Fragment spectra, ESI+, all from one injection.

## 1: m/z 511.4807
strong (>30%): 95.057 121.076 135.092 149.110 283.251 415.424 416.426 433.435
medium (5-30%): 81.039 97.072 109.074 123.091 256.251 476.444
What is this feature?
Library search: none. No formula scored well. Low-mass fragments fit 135.092 C8H11N2+, 123.091 C7H11N2+, 121.076 C7H9N2+. Eluted at 7.5 min.

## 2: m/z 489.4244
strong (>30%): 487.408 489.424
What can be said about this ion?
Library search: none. Candidate ion formulas, none certain: C31H57N2S+ 0.16. Eluted at 7.6 min.

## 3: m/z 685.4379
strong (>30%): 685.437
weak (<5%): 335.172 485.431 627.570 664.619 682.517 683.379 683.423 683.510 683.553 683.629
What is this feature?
Composition C42H63NaO4P+; not identified further. Another ion of the same compound would help confirm this. Eluted at 8.2 min.

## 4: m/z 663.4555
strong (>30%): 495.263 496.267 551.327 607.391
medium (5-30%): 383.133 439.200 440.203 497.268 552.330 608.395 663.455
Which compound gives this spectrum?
Composition C42H64O4P+; not identified further. This scan alone may not settle the call. Eluted at 8.3 min.

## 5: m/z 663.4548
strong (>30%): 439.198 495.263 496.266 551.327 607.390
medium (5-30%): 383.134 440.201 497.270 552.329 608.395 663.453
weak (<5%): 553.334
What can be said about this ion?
Composition C42H64O4P+; not identified further. This scan alone may not settle the call. Eluted at 8.3 min.

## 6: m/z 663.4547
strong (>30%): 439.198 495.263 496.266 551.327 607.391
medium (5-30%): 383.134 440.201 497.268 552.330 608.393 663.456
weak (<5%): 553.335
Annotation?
Composition C42H64O4P+; not identified further. This scan alone may not settle the call. Eluted at 8.4 min.

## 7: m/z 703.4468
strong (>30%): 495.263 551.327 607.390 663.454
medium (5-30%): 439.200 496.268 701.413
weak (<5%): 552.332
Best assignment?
Ion formula probably C42H65NaO5P+. Estimated probability 0.87. Eluted at 8.5 min.
Peaks:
  663.454 = C42H64O4P+ (loss of HNaO)
  495.263 = C28H41NaO4P+
  439.200 = C24H33NaO4P+

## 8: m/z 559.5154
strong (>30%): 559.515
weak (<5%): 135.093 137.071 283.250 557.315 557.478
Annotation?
Likely inorganic or metal-containing ion. This scan alone may not settle the call. Estimated probability 0.78. Eluted at 8.7 min.

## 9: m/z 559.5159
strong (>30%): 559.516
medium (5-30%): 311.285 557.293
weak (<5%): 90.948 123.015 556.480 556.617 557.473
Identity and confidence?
Likely inorganic or metal-containing ion. This scan alone may not settle the call. Estimated probability 0.77. Eluted at 8.7 min.

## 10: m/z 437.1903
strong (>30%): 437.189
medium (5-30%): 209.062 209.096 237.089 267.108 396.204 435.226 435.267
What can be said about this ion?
Ion formula probably C25H29N2O3S+. This scan alone may not settle the call. Eluted at 8.7 min.

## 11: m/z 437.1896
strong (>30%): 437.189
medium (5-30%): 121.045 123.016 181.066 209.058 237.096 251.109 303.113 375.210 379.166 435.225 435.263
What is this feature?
Ion formula probably C25H29N2O3S+. This scan alone may not settle the call. Eluted at 8.8 min.

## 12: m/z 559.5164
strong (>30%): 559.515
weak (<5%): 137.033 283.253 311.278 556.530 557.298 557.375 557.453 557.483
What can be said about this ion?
Likely inorganic or metal-containing ion. This scan alone may not settle the call. Estimated probability 0.55. Eluted at 8.8 min.

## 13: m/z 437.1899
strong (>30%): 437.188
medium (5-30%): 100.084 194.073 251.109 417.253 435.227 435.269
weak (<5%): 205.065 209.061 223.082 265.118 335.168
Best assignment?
Ion formula probably C25H29N2O3S+. This scan alone may not settle the call. Eluted at 8.8 min.

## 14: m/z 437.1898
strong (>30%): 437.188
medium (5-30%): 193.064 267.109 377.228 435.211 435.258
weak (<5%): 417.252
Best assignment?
Ion formula probably C25H29N2O3S+. This scan alone may not settle the call. Eluted at 8.8 min.

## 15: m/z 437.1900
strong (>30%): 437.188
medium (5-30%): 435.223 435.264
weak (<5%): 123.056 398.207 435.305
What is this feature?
Ion formula probably C25H29N2O3S+. This scan alone may not settle the call. Eluted at 8.9 min.

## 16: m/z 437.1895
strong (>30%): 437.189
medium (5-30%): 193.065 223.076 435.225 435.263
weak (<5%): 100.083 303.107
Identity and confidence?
Ion formula probably C25H29N2O3S+. This scan alone may not settle the call. Eluted at 9.0 min.

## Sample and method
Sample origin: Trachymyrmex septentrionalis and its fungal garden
Acquired on: impact HD
Material: fungus garden
Latitude and longitude as deposited: 39.78 N, 74.63 W
Chamber: top
Extract: dichloromethane:methanol 2:1
Data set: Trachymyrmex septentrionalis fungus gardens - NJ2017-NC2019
